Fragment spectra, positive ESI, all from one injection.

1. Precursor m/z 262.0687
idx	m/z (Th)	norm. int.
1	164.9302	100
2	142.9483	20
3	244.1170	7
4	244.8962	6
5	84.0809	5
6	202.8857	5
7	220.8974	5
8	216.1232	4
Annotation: Reads as inorganic or metal-containing ion. Eluted at 0.3 min.

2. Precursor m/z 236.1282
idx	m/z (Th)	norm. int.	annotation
1	236.1287	100	C13H18NO3+ precursor
2	105.0700	94	C8H9+
3	134.0964	10	C9H12N+
4	137.1075	9
5	191.0680	7
6	72.1028	6
7	101.0592	6	C5H9O2+
8	77.0082	6
9	52.0329	6
10	85.9150	5
Annotation: C13H18NO3+; most likely C13H17NO3 as [M+H]+. No structure assigned. Eluted at 0.7 min.
Structure candidates for C13H17NO3 [M+H]+, most likely first: 4-hydroxy-1-(2-phenylethyl)pyrrolidine-2-carboxylic acid, O=C(O)C1CC(O)CN1CCc1ccccc1: 0.39 | not listed: 0.61

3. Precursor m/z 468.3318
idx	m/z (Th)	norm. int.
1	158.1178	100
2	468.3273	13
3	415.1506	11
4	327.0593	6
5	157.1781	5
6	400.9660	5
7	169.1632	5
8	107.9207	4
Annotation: By mass alone: 158.1178 C8H16NO2+. Candidate ion formulas, none certain: C26H46NO6+ (41% of fragment height). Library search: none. Eluted at 4.1 min.

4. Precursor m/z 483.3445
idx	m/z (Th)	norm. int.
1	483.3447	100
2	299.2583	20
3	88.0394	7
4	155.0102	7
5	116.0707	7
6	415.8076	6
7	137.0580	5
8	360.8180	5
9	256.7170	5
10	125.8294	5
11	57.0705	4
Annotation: By mass alone: 116.0707 C5H10NO2+, 88.0394 C3H6NO2+. Formula: undetermined. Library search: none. Eluted at 5.7 min.

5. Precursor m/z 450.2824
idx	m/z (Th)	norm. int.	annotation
1	450.2831	100	C23H41NNaO6+ precursor
2	321.2394	14	C18H34NaO3+
3	170.0424	9	C5H9NNaO4+
4	152.0322	8	C5H7NNaO3+
5	91.8647	8
6	91.8697	7
7	64.9780	6
8	89.9957	6	C3HNNaO+
9	53.0612	5
10	56.9113	5
Annotation: Tentative composition C23H41NNaO6+. Eluted at 6.2 min.

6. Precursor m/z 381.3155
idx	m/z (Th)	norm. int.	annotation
1	381.3152	100	C27H41O+ precursor
2	363.3055	31	C27H39+ loss of H2O
3	209.0787	14
4	255.2108	14	C19H27+
5	109.1011	12	C8H13+
6	81.0703	11	C6H9+
7	283.2421	11	C21H31+ loss of C6H10O
8	241.1958	9	C18H25+
9	307.7996	9
10	201.1650	9
11	121.1014	8	C9H13+
12	173.1319	8	C13H17+
13	193.0830	8
14	145.1034	8
15	241.8008	7
16	60.0740	5
Annotation: Tentative composition C27H41O+. Eluted at 6.7 min.
Structure candidates, most likely first: Cc1cc(C)cc(C2CCC3C4CCC5CC(O)CCC5(C)C4CCC23C)c1 as [M+H]+: 0.05 | C=C(C)CCCC(C)C1CCC2C3=CCC4=CC(=O)CCC4(C)C3CCC21C as [M+H]+: 0.04 | CC(C)=CCCC(C)C1CC(=O)C2=C3CCC4CC(O)CCC4(C)C3CCC21C as [M+H-H2O]+: 0.03 | not listed: 0.88

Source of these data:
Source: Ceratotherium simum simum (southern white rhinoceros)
Acquired on: Q Exactive
Preparation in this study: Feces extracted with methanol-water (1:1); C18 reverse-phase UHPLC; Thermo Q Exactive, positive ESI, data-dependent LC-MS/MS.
Run details: sex: female; latitude and longitude as deposited: 32.88 N, 117.23 W; material: feces; health: healthy; method: C18 reverse phase, positive ESI, Q Exactive; setting: zoo; extract: methanol-water (1:1)
Data set: SD Zoo - Rhino fecal samples 2019
